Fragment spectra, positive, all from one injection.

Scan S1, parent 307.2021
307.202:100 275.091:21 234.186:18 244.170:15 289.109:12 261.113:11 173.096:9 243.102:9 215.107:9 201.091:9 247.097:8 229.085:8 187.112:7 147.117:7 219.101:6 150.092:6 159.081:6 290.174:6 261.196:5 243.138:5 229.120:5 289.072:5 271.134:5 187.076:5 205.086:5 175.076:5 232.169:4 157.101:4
Precursor loses C2H5NO2 to 232.169. By mass alone: 157.101 C12H13+, 147.117 C11H15+. It comes off at 3.3 min.

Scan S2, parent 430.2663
127.076:100[C7H11O2+] 89.060:37[C4H9O2+] 133.086:30[C6H13O3+] 157.086:29[C8H13O3+] 395.228:28[C18H35O9+ (loss of H2O + NH3)] 201.112:13[C10H17O4+] 87.045:10[C4H7O2+] 263.150:9 129.091:7[C7H13O2+] 103.040:7[C4H7O3+] 307.176:6 131.035:6[C5H7O4+] 85.066:6[C5H9O+] 351.202:6[C16H31O8+ (loss of C2H9NO2)] 177.112:5[C8H17O4+] 175.097:5[C8H15O4+] 113.060:4[C6H9O2+] 395.139:4 195.123:4[C8H19O5+] 117.055:4[C5H9O3+] 219.123:4 83.050:4 413.239:4 245.139:4 349.129:3 99.081:3 99.045:3 131.071:3
C18H40NO10+; most likely C18H36O10 as [M+NH4]+. No structure assigned. A better scan would help confirm this. Estimated probability 0.83. It comes off at 3.3 min.

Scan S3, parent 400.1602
99.045:100[C5H7O2+] 117.055:23[C5H9O3+] 89.060:19[C4H9O2+] 87.045:15[C4H7O2+] 133.086:14[C6H13O3+] 365.123:14[C18H21O8+ (loss of H2O + NH3)] 127.076:14[C7H11O2+] 347.113:11[C18H19O7+ (loss of 2 H2O + NH3)] 319.118:11[C17H19O6+ (loss of CH7NO3)] 347.150:8 103.040:8[C4H7O3+] 337.129:8[C17H21O7+ (loss of CH5NO2)] 365.163:7 329.139:6 157.086:6[C8H13O3+] 305.103:6[C16H17O6+ (loss of C2H9NO3)] 383.135:6[C18H23O9+ (loss of NH3)] 161.081:6[C7H13O4+] 233.102:6[C10H17O6+] 273.113:5[C16H17O4+] 99.081:5[C6H11O+] 301.108:5[C17H17O5+ (loss of CH9NO4)] 319.155:5 205.108:5[C9H17O5+] 259.097:5[C15H15O4+] 291.123:4[C16H19O5+] 277.108:4[C15H17O5+] 231.102:4[C14H15O3+]
C18H26NO9+; most likely C18H22O9 as [M+NH4]+. No structure assigned. A better scan would help confirm this. Estimated probability 0.88. It comes off at 3.3 min.

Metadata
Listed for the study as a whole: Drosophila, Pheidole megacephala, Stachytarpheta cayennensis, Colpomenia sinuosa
MS platform: Q Exactive
Material: seawater dissolved organic matter
Extract: methanol (100%)
Method: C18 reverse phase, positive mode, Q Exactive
Latitude and longitude as deposited: 21.59 N, 157.96 W
Data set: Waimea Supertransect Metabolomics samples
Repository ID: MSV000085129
